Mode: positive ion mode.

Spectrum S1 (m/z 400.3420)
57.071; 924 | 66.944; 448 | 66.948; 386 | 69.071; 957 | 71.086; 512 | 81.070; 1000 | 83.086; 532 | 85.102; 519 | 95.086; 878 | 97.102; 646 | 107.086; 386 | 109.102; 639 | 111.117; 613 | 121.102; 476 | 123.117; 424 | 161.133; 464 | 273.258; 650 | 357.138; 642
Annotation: C23H46NO4+; most likely C23H42O4 as [M+NH4]+. No structure assigned. (p = 0.98). RT 1897 s.
Fragment ions: m/z 57.071 C4H9+; m/z 69.071 C5H9+; m/z 71.086 C5H11+; m/z 81.070 C6H9+; m/z 83.086 C6H11+; m/z 85.102 C6H13+; m/z 95.086 C7H11+; m/z 97.102 C7H13+; m/z 107.086 C8H11+; m/z 109.102 C8H13+; m/z 111.117 C8H15+; m/z 121.102 C9H13+; m/z 123.117 C9H15+; m/z 161.133 C12H17+; m/z 273.258 C20H33+ loss of C3H13NO4

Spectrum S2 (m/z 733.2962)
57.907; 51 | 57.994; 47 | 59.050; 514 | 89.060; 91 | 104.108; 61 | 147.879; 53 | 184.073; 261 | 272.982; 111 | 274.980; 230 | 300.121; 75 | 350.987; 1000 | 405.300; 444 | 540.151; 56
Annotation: By mass alone: 104.108 C5H14NO+, 89.060 C4H9O2+. No formula scored well. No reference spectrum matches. RT 1899 s.

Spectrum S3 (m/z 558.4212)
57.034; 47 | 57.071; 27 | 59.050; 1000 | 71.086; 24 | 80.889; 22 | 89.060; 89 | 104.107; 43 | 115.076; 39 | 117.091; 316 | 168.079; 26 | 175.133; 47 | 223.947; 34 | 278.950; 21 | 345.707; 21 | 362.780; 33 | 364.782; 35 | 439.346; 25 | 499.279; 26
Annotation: Tentatively PPG (9), CC(O)COC(C)COC(C)COC(C)COC(C)COC(C)COC(C)COC(C)COC(C)CO (C27H56O10, [M+NH4]+). (p = 0.57). RT 1882 s.
Fragment ions: m/z 57.034 C3H5O+; m/z 59.050 C3H7O+; m/z 89.060 C4H9O2+; m/z 117.091 C6H13O2+; m/z 175.133 C9H19O3+
Structure candidates for C27H56O10 [M+NH4]+, most likely first: PPG (9), CC(O)COC(C)COC(C)COC(C)COC(C)COC(C)COC(C)COC(C)COC(C)CO, p=0.57; none of these, p=0.43

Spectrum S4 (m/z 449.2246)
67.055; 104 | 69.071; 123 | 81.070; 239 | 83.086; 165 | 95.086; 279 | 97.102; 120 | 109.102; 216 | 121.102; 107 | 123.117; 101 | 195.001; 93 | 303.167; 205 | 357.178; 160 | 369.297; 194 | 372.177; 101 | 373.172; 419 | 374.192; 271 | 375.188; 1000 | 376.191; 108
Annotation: Tentative composition C18H33N4O9+. The call may need more than this one scan. (p = 0.56). RT 1897 s.
Fragment ions: m/z 67.055 C5H7+; m/z 69.071 C5H9+; m/z 81.070 C6H9+; m/z 83.086 C6H11+; m/z 95.086 C7H11+; m/z 97.102 C7H13+; m/z 109.102 C8H13+; m/z 121.102 C9H13+; m/z 123.117 C9H15+; m/z 303.167 C12H23N4O5+ loss of C6H10O4; m/z 357.178 C15H25N4O6+ loss of C3H8O3; m/z 372.177 C16H26N3O7+ loss of C2H7NO2; m/z 373.172 C15H25N4O7+ loss of C3H8O2; m/z 375.188 C15H27N4O7+ loss of C3H6O2

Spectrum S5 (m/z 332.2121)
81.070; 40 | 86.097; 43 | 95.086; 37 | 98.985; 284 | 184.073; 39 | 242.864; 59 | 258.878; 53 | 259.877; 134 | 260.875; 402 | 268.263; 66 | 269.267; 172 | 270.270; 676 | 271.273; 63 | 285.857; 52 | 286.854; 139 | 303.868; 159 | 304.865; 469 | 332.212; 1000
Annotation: By mass alone: 95.086 C7H11+, 86.097 C5H12N+, 81.070 C6H9+. No formula scored well. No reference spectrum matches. RT 1872 s.

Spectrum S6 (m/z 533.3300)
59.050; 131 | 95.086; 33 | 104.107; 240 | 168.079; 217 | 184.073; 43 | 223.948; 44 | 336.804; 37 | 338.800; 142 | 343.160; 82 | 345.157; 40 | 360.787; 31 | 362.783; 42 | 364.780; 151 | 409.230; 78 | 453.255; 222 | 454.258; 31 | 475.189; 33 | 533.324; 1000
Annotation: By mass alone: 104.107 C5H14NO+, 95.086 C7H11+, 59.050 C3H7O+. No formula scored well. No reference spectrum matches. RT 1883 s.

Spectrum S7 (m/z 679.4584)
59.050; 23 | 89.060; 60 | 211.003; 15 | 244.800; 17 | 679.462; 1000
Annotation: Tentatively PPG (11), CC(O)COC(C)COC(C)COC(C)COC(C)COC(C)COC(C)COC(C)COC(C)COC(C)COC(C)CO or a related isomer (C33H68O12, [M+Na]+). This ion alone may not settle the call. (p = 0.55). RT 1901 s.
Fragment ions: m/z 59.050 C3H7O+; m/z 89.060 C4H9O2+; m/z 679.462 precursor

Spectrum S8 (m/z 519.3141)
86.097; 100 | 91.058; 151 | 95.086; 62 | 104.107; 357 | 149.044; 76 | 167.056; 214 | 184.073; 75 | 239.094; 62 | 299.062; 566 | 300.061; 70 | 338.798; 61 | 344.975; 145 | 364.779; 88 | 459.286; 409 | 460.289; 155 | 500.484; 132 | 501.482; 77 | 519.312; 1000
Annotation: By mass alone: 104.107 C5H14NO+, 95.086 C7H11+, 86.097 C5H12N+. No formula scored well. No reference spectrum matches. RT 1887 s.

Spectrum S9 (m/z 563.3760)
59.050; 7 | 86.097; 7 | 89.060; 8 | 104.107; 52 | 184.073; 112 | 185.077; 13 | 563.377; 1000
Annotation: By mass alone: 104.107 C5H14NO+, 89.060 C4H9O2+, 86.097 C5H12N+, 59.050 C3H7O+. No formula scored well. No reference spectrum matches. RT 1887 s.

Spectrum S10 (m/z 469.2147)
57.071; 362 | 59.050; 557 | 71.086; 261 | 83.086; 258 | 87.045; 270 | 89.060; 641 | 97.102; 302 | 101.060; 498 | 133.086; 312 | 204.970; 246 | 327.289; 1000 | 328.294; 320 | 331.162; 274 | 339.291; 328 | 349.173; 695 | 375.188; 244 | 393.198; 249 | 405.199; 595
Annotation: Precursor loses CH2O2 + H2O to 405.199. By mass alone: 133.086 C6H13O3+, 101.060 C5H9O2+, 97.102 C7H13+, 89.060 C4H9O2+, 87.045 C4H7O2+, 83.086 C6H11+, 71.086 C5H11+, 57.071 C4H9+. No formula scored well. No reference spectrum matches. RT 1881 s.

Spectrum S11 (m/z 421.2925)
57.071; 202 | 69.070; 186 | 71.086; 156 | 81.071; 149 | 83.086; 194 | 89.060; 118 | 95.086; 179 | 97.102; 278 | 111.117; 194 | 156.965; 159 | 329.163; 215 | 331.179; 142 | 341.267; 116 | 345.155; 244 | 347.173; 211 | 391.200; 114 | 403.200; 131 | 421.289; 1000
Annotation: By mass alone: 111.117 C8H15+, 97.102 C7H13+, 95.086 C7H11+, 89.060 C4H9O2+, 83.086 C6H11+, 81.071 C6H9+, 71.086 C5H11+, 69.070 C5H9+, 57.071 C4H9+. No formula scored well. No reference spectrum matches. RT 1880 s.

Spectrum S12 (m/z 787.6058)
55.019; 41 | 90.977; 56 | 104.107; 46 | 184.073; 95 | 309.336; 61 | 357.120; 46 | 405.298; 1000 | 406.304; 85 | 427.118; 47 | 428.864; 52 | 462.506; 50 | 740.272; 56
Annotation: Probably MG 20:2, C23H42O4, as [2M+Na]+. This ion alone may not settle the call. (p = 0.77). RT 1898 s.
Fragment ions: m/z 55.019 C3H3O+; m/z 405.298 C23H42NaO4+

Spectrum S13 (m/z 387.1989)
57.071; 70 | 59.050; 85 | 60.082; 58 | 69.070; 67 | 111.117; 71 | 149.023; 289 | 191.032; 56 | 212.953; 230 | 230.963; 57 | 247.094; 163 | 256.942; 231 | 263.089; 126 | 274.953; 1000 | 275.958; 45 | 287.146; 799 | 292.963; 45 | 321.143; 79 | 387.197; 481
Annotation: By mass alone: 111.117 C8H15+, 69.070 C5H9+, 60.082 C3H10N+, 57.071 C4H9+. No formula scored well. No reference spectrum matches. RT 1876 s.

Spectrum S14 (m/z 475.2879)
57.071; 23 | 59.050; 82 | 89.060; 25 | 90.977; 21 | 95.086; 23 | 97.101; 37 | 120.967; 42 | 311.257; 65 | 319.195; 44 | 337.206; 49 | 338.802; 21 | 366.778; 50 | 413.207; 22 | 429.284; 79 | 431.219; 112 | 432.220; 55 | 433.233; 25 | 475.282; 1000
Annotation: Precursor loses CH2O2 to 429.284. By mass alone: 97.101 C7H13+, 95.086 C7H11+, 89.060 C4H9O2+, 59.050 C3H7O+. No formula scored well. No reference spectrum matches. RT 1900 s.

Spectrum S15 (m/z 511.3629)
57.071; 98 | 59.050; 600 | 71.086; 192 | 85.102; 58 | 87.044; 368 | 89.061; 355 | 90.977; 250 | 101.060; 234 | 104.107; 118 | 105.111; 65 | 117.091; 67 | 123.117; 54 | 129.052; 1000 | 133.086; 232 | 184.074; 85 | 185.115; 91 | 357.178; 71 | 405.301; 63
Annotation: By mass alone: 133.086 C6H13O3+, 123.117 C9H15+, 117.091 C6H13O2+, 104.107 C5H14NO+, 101.060 C5H9O2+, 87.044 C4H7O2+, 85.102 C6H13+, 71.086 C5H11+, 59.050 C3H7O+, 57.071 C4H9+. No formula scored well. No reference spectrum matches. RT 1901 s.

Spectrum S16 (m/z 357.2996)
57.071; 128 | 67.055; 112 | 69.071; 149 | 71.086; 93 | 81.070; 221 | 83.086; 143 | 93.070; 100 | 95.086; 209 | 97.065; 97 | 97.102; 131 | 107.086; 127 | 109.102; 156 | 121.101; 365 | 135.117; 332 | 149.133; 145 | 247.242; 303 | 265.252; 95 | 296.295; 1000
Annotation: The ion is C21H41O4+. (p = 1.00). RT 1883 s.
Fragment ions: m/z 57.071 C4H9+; m/z 67.055 C5H7+; m/z 69.071 C5H9+; m/z 71.086 C5H11+; m/z 81.070 C6H9+; m/z 83.086 C6H11+; m/z 93.070 C7H9+; m/z 95.086 C7H11+; m/z 97.065 C6H9O+; m/z 97.102 C7H13+; m/z 107.086 C8H11+; m/z 109.102 C8H13+; m/z 121.101 C9H13+; m/z 135.117 C10H15+; m/z 149.133 C11H17+; m/z 247.242 C18H31+ loss of C3H10O4; m/z 265.252 C18H33O+ loss of C3H8O3

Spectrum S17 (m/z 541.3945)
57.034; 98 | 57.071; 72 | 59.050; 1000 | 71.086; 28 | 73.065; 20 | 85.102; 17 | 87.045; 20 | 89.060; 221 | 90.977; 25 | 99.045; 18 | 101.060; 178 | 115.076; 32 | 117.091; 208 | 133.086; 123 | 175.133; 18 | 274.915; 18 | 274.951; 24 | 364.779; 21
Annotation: [M+H]+ of C27H56O10; probably PPG (9), CC(O)COC(C)COC(C)COC(C)COC(C)COC(C)COC(C)COC(C)COC(C)CO or a near isomer. Class: Organooxygen compounds. (p = 0.77). RT 1879 s.
Fragment ions: m/z 57.034 C3H5O+; m/z 57.071 C4H9+; m/z 59.050 C3H7O+; m/z 89.060 C4H9O2+; m/z 101.060 C5H9O2+; m/z 117.091 C6H13O2+; m/z 133.086 C6H13O3+
Structure candidates for C27H56O10 [M+H]+, most likely first: PPG (9), CC(O)COC(C)COC(C)COC(C)COC(C)COC(C)COC(C)COC(C)COC(C)CO, p=0.50; none of these, p=0.50

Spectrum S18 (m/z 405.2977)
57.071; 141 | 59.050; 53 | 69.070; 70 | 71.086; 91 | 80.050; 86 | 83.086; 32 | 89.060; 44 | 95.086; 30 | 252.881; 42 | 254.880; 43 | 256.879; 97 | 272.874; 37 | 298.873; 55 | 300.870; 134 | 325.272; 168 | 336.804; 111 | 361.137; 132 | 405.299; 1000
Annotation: By mass alone: 95.086 C7H11+, 89.060 C4H9O2+, 83.086 C6H11+, 80.050 C5H6N+, 71.086 C5H11+, 69.070 C5H9+. No formula scored well. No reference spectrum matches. RT 1893 s.

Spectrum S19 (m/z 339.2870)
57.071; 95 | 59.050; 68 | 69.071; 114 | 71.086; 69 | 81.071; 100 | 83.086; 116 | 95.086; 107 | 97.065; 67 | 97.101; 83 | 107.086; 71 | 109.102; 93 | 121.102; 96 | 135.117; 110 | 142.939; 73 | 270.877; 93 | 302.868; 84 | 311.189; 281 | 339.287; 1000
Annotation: By mass alone: 135.117 C10H15+, 121.102 C9H13+, 109.102 C8H13+, 107.086 C8H11+, 97.101 C7H13+, 97.065 C6H9O+, 95.086 C7H11+, 83.086 C6H11+, 81.071 C6H9+, 71.086 C5H11+, 69.071 C5H9+, 59.050 C3H7O+, 57.071 C4H9+. No formula scored well. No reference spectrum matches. RT 1881 s.

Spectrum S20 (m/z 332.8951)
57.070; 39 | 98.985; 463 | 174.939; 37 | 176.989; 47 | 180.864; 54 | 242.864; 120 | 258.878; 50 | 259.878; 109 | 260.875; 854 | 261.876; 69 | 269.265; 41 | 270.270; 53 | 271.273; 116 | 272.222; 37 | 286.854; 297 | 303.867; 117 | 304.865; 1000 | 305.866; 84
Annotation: Likely inorganic or metal-containing ion. (p = 0.80). RT 1890 s.

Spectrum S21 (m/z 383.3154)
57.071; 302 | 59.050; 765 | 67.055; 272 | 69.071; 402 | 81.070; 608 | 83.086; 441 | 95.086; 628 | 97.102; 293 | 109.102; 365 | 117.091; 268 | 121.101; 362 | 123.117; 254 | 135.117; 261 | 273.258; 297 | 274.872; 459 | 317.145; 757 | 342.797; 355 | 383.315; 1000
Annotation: Tentatively the lipid MG 20:2 (C23H42O4, [M+H]+). (p = 0.64). RT 1893 s.
Fragment ions: m/z 57.071 C4H9+; m/z 59.050 C3H7O+; m/z 67.055 C5H7+; m/z 69.071 C5H9+; m/z 81.070 C6H9+; m/z 83.086 C6H11+; m/z 95.086 C7H11+; m/z 97.102 C7H13+; m/z 109.102 C8H13+; m/z 117.091 C6H13O2+; m/z 121.101 C9H13+; m/z 123.117 C9H15+; m/z 135.117 C10H15+; m/z 383.315 precursor

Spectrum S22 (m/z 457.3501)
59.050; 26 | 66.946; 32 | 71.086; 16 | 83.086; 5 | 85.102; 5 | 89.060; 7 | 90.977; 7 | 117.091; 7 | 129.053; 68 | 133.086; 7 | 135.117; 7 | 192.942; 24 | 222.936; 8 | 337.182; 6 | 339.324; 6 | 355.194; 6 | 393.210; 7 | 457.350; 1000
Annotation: Tentative composition C24H50NaO6+. This ion alone may not settle the call. (p = 0.64). RT 1880 s.
Fragment ions: m/z 59.050 C3H7O+; m/z 71.086 C5H11+; m/z 83.086 C6H11+; m/z 85.102 C6H13+; m/z 117.091 C6H13O2+; m/z 129.053 C4H10NaO3+; m/z 135.117 C10H15+; m/z 457.350 precursor

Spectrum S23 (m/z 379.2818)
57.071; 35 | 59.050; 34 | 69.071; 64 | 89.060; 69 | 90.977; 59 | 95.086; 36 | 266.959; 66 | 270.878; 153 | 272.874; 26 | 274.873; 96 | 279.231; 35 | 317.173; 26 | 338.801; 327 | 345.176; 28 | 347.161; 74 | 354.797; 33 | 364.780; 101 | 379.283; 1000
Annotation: C21H40NaO4+; most likely C21H40O4 as [M+Na]+. No structure assigned. RT 1878 s.

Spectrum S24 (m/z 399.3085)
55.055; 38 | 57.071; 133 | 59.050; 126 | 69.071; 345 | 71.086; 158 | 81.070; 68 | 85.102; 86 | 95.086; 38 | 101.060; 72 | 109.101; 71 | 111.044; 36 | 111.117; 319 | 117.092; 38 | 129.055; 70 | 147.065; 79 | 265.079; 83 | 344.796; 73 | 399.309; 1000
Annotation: By mass alone: 129.055 C6H9O3+, 117.092 C6H13O2+, 111.117 C8H15+, 111.044 C6H7O2+, 109.101 C8H13+, 101.060 C5H9O2+, 95.086 C7H11+, 85.102 C6H13+, 81.070 C6H9+, 71.086 C5H11+, 69.071 C5H9+, 59.050 C3H7O+, 57.071 C4H9+, 55.055 C4H7+. Ranked ion formulas (unconfirmed): C21H44NaO5+, score 0.09. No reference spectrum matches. RT 1887 s.

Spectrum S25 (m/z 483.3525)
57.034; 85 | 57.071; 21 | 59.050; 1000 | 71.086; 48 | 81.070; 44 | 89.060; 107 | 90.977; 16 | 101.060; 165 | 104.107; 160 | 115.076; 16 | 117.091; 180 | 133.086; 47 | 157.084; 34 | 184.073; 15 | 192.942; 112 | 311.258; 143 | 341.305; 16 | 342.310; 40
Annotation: C24H51O9+; most likely C24H50O9 as [M+H]+. No structure assigned. (p = 0.84). RT 1896 s.
Fragment ions: m/z 57.034 C3H5O+; m/z 59.050 C3H7O+; m/z 71.086 C5H11+; m/z 81.070 C6H9+; m/z 89.060 C4H9O2+; m/z 101.060 C5H9O2+; m/z 117.091 C6H13O2+; m/z 133.086 C6H13O3+
Structure candidates for C24H50O9 [M+H]+, most likely first: PPG (8), CC(O)COC(C)COC(C)COC(C)COC(C)COC(C)COC(C)COC(C)CO, p=0.30; CC(O)COC(C)COC(C)COC(C)COCC(C)OCC(C)OCC(C)OCC(C)O, p=0.09; none of these, p=0.61

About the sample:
Organism or sample type: Bathymodiolus puteoserpentis
MS platform: Q Exactive
Preparation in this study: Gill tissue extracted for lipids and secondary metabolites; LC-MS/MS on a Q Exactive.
Material: gill tissue
Project: Bathymodiolus comp
